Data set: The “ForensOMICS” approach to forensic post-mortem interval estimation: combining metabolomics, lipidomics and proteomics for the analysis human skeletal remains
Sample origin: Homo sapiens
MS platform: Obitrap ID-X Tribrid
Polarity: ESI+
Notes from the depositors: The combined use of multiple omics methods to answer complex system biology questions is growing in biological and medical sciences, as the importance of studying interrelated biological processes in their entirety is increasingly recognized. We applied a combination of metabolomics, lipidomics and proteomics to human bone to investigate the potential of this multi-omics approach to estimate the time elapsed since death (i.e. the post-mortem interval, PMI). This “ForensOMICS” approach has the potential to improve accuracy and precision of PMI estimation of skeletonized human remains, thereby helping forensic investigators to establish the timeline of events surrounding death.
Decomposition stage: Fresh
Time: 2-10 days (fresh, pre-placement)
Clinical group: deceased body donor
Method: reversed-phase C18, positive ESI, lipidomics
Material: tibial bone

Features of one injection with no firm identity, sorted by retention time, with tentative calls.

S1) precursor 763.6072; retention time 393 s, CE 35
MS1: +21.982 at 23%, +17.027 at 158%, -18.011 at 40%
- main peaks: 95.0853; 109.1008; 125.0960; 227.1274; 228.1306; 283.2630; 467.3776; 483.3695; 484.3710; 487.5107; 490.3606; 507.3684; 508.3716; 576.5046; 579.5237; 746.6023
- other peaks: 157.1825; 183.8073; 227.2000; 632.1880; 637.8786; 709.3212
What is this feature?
Low-mass fragments fit 125.0960 C8H13O+, 109.1008 C8H13+, 95.0853 C7H11+.

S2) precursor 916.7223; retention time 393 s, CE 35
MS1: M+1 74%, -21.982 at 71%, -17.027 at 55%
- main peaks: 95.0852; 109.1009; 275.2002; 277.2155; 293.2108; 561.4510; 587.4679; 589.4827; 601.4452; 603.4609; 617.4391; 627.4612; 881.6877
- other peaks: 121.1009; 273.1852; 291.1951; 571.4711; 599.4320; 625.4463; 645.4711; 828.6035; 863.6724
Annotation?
Ion formula probably C55H98NO9+.
Peaks: 881.6877: C55H93O8+ | 863.6724: C55H91O7+ | 645.4711: C39H65O7+ | 627.4612: C39H63O6+ | 617.4391: C37H61O7+ | 603.4609: C37H63O6+ | 601.4452: C37H61O6+ | 589.4827: C37H65O5+ | 587.4679: C37H63O5+ | 571.4711: C37H63O4+ | 561.4510: C35H61O5+ | 293.2108: C18H29O3+ | 291.1951: C18H27O3+ | 277.2155: C18H29O2+ | 275.2002: C18H27O2+ | 273.1852: C18H25O2+ | 121.1009: C9H13+ | 109.1009: C8H13+ | 95.0852: C7H11+

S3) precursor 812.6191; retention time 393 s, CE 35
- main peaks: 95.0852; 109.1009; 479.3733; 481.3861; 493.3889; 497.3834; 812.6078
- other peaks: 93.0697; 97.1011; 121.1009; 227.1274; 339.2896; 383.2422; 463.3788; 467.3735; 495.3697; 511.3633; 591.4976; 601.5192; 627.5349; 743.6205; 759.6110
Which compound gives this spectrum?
Low-mass fragments fit 121.1009 C9H13+, 109.1009 C8H13+, 97.1011 C7H13+, 95.0852 C7H11+, 93.0697 C7H9+. The spectrum may be mixed.

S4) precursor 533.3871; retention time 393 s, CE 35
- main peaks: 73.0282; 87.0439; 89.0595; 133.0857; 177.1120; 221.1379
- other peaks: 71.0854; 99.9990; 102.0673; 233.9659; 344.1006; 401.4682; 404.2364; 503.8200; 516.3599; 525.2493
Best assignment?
Precursor loses NH3 to 516.3599. Low-mass fragments fit 133.0857 C6H13O3+, 89.0595 C4H9O2+, 87.0439 C4H7O2+, 73.0282 C3H5O2+, 71.0854 C5H11+. Often a marker: 133.0857 (polyethylene glycol unit), 89.0595 (polyethylene glycol unit); isomers are possible.

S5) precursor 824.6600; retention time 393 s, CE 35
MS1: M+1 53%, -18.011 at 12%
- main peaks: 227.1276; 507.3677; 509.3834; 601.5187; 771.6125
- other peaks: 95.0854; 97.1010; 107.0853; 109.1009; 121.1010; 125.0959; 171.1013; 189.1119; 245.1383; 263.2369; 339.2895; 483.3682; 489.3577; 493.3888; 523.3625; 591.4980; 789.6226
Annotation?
Ion formula probably C48H90NO9+.
Peaks: 789.6226: C48H85O8+ | 771.6125: C48H83O7+ | 601.5187: C39H69O4+ | 591.4980: C37H67O5+ | 523.3625: C30H51O7+ | 509.3834: C30H53O6+ | 507.3677: C30H51O6+ | 493.3888: C30H53O5+ | 483.3682: C28H51O6+ | 339.2895: C21H39O3+ | 263.2369: C18H31O+ | 245.1383: C12H21O5+ | 227.1276: C12H19O4+ | 189.1119: C9H17O4+ | 171.1013: C9H15O3+ | 125.0959: C8H13O+ | 121.1010: C9H13+ | 109.1009: C8H13+ | 107.0853: C8H11+ | 97.1010: C7H13+ | 95.0854: C7H11+

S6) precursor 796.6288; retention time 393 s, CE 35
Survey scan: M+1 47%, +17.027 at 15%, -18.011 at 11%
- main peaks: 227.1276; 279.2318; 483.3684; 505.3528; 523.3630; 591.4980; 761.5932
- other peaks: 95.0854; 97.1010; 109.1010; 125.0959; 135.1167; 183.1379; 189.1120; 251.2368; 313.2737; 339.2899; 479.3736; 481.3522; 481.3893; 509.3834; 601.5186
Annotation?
Ion formula probably C46H86NO9+.
Peaks: 761.5932: C46H81O8+ | 601.5186: C39H69O4+ | 591.4980: C37H67O5+ | 523.3630: C30H51O7+ | 509.3834: C30H53O6+ | 483.3684: C28H51O6+ | 481.3893: C29H53O5+ | 481.3522: C28H49O6+ | 479.3736: C29H51O5+ | 339.2899: C21H39O3+ | 313.2737: C19H37O3+ | 279.2318: C18H31O2+ | 251.2368: C17H31O+ | 227.1276: C12H19O4+ | 189.1120: C9H17O4+ | 183.1379: C11H19O2+ | 135.1167: C10H15+ | 125.0959: C8H13O+ | 109.1010: C8H13+ | 97.1010: C7H13+ | 95.0854: C7H11+

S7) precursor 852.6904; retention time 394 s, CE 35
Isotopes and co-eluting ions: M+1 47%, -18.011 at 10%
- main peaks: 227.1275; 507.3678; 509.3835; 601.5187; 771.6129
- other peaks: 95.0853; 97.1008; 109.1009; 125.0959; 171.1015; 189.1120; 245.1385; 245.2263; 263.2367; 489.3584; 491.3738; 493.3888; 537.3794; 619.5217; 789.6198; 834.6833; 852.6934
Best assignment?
Ion formula probably C50H94NO9+.
Peaks: 852.6934: C50H94NO9+ (precursor) | 834.6833: C50H92NO8+ | 789.6198: C48H85O8+ | 771.6129: C48H83O7+ | 601.5187: C39H69O4+ | 537.3794: C31H53O7+ | 509.3835: C30H53O6+ | 507.3678: C30H51O6+ | 493.3888: C30H53O5+ | 491.3738: C30H51O5+ | 263.2367: C18H31O+ | 245.2263: C18H29+ | 245.1385: C12H21O5+ | 227.1275: C12H19O4+ | 189.1120: C9H17O4+ | 171.1015: C9H15O3+ | 125.0959: C8H13O+ | 109.1009: C8H13+ | 97.1008: C7H13+ | 95.0853: C7H11+

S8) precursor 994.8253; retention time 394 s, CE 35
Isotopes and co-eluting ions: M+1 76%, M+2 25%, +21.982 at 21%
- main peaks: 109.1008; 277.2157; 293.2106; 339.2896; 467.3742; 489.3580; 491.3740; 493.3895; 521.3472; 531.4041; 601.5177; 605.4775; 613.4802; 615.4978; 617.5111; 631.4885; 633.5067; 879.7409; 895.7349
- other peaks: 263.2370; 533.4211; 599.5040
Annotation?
Low-mass fragments fit 109.1008 C8H13+.

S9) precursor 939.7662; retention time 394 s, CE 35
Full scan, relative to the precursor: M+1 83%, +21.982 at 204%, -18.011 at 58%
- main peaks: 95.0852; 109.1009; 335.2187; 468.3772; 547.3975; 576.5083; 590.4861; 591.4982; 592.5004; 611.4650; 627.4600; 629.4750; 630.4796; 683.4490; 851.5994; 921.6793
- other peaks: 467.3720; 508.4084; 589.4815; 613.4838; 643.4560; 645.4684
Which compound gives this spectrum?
Ion formula probably C57H104NaO8+. The call may need more than this one scan.
Peaks: 645.4684: C37H66NaO7+ | 630.4796: C37H67NaO6+• | 627.4600: C37H64NaO6+ | 613.4838: C39H65O5+ | 611.4650: C37H64NaO5+ | 591.4982: C37H67O5+ | 589.4815: C37H65O5+ | 467.3720: C28H51O5+ | 335.2187: C18H32NaO4+ | 109.1009: C8H13+ | 95.0852: C7H11+

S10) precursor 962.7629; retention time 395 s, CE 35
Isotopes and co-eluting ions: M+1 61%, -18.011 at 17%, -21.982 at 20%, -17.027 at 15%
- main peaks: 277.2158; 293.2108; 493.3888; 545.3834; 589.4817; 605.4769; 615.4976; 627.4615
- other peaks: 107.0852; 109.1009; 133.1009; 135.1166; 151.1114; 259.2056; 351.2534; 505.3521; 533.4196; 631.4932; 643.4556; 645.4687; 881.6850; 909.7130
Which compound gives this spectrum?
Ion formula probably C57H104NO10+.
Peaks: 909.7130: C57H97O8+ | 881.6850: C55H93O8+ | 645.4687: C39H65O7+ | 631.4932: C39H67O6+ | 615.4976: C39H67O5+ | 605.4769: C37H65O6+ | 589.4817: C37H65O5+ | 545.3834: C33H53O6+ | 533.4196: C33H57O5+ | 505.3521: C30H49O6+ | 493.3888: C30H53O5+ | 351.2534: C21H35O4+ | 293.2108: C18H29O3+ | 277.2158: C18H29O2+ | 259.2056: C18H27O+ | 151.1114: C10H15O+ | 135.1166: C10H15+ | 133.1009: C10H13+ | 109.1009: C8H13+ | 107.0852: C8H11+

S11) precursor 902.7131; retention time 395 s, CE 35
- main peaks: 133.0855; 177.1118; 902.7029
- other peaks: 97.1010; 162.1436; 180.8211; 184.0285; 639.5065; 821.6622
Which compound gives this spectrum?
Ion formula probably C58H94NO6+. The selected precursor is its M+2 isotope peak. The spectrum may be mixed.

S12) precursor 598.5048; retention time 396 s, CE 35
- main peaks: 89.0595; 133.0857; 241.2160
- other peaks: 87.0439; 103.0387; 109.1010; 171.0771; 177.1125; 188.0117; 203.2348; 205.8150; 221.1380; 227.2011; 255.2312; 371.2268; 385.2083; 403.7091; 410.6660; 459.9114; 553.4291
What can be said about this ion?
Low-mass fragments fit 133.0857 C6H13O3+, 109.1010 C8H13+, 103.0387 C4H7O3+, 89.0595 C4H9O2+, 87.0439 C4H7O2+. Often a marker: 133.0857 (polyethylene glycol unit), 89.0595 (polyethylene glycol unit); isomers are possible.

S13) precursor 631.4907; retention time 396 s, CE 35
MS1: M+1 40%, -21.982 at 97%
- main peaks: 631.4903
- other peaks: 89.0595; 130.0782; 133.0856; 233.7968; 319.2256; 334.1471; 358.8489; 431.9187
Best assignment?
Ion formula probably C37H68NaO6+.
Peaks: 631.4903: C37H68NaO6+ (precursor) | 319.2256: C20H31O3+ | 130.0782: C10H10+•

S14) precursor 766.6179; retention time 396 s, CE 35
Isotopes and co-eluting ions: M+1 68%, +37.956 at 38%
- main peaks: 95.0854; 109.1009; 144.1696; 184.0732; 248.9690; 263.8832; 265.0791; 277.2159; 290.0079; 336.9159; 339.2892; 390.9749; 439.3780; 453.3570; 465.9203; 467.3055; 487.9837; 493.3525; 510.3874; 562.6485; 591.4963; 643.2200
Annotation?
Low-mass fragments fit 109.1009 C8H13+, 95.0854 C7H11+.

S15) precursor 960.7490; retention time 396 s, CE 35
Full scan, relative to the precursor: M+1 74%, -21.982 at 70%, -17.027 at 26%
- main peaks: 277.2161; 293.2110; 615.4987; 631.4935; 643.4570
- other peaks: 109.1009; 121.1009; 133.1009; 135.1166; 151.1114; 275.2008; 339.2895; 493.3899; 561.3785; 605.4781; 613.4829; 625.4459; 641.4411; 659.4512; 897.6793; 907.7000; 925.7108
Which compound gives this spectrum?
Low-mass fragments fit 151.1114 C10H15O+, 135.1166 C10H15+, 133.1009 C10H13+, 121.1009 C9H13+, 109.1009 C8H13+.

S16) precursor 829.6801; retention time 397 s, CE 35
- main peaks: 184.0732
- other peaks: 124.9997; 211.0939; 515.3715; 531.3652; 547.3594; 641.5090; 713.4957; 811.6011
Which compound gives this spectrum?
Ion formula probably C47H94N2O7P+. A better scan would help confirm this. The spectrum may be mixed.
Peaks: 184.0732: C5H15NO4P+ | 124.9997: C2H6O4P+

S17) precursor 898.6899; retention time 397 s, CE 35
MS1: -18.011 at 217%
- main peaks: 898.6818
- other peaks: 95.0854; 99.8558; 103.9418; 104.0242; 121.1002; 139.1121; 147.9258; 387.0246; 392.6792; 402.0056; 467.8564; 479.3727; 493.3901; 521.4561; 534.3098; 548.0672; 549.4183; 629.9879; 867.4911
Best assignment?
Low-mass fragments fit 139.1121 C9H15O+, 95.0854 C7H11+.

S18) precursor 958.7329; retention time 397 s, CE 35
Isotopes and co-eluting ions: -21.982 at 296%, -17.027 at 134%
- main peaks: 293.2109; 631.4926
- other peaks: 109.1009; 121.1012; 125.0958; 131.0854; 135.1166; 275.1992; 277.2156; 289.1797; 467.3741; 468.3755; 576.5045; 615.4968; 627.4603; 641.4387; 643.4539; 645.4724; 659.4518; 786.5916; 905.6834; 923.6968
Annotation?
Precursor loses H2O + NH3 to 923.6968. Low-mass fragments fit 135.1166 C10H15+, 131.0854 C10H11+, 121.1012 C9H13+, 109.1009 C8H13+.

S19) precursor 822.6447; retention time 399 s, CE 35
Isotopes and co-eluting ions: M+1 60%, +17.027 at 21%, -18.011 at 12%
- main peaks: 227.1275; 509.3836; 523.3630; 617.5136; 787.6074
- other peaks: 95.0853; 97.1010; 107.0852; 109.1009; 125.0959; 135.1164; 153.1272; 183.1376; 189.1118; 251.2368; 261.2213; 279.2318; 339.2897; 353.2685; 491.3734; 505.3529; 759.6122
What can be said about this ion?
Ion formula probably C48H88NO9+.
Peaks: 787.6074: C48H83O8+ | 759.6122: C47H83O7+ | 617.5136: C39H69O5+ | 523.3630: C30H51O7+ | 509.3836: C30H53O6+ | 505.3529: C30H49O6+ | 491.3734: C30H51O5+ | 353.2685: C21H37O4+ | 339.2897: C21H39O3+ | 279.2318: C18H31O2+ | 261.2213: C18H29O+ | 251.2368: C17H31O+ | 227.1275: C12H19O4+ | 189.1118: C9H17O4+ | 183.1376: C11H19O2+ | 153.1272: C10H17O+ | 135.1164: C10H15+ | 125.0959: C8H13O+ | 109.1009: C8H13+ | 107.0852: C8H11+ | 97.1010: C7H13+ | 95.0853: C7H11+

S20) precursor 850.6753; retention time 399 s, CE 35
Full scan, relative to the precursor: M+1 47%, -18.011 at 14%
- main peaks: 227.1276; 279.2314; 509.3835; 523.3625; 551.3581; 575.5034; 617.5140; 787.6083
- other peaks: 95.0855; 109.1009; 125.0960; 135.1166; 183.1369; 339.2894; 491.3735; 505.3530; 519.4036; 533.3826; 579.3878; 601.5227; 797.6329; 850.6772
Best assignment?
Ion formula probably C50H92NO9+.
Peaks: 850.6772: C50H92NO9+ (precursor) | 797.6329: C46H87NO9+• | 787.6083: C48H83O8+ | 617.5140: C39H69O5+ | 579.3878: C33H55O8+ | 575.5034: C37H67O4+ | 551.3581: C31H51O8+ | 533.3826: C32H53O6+ | 523.3625: C30H51O7+ | 519.4036: C32H55O5+ | 509.3835: C30H53O6+ | 505.3530: C30H49O6+ | 491.3735: C30H51O5+ | 339.2894: C21H39O3+ | 279.2314: C18H31O2+ | 227.1276: C12H19O4+ | 183.1369: C11H19O2+ | 135.1166: C10H15+ | 125.0960: C8H13O+ | 109.1009: C8H13+ | 95.0855: C7H11+

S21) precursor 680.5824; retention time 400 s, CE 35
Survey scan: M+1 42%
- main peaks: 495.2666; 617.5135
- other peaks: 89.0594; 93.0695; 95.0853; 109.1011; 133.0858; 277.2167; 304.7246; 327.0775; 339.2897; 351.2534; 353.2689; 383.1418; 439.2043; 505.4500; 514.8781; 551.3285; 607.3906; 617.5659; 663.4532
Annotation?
Ion formula probably C41H78NO6+.
Peaks: 617.5135: C39H69O5+ | 353.2689: C21H37O4+ | 351.2534: C21H35O4+ | 339.2897: C21H39O3+ | 277.2167: C18H29O2+ | 95.0853: C7H11+ | 93.0695: C7H9+

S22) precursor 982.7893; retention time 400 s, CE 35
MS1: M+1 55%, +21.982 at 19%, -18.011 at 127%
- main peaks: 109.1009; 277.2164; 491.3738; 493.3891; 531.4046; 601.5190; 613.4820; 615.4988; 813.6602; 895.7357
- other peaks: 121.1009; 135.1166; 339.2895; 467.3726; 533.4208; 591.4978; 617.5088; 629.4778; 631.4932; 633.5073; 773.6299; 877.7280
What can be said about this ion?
Low-mass fragments fit 135.1166 C10H15+, 121.1009 C9H13+, 109.1009 C8H13+.
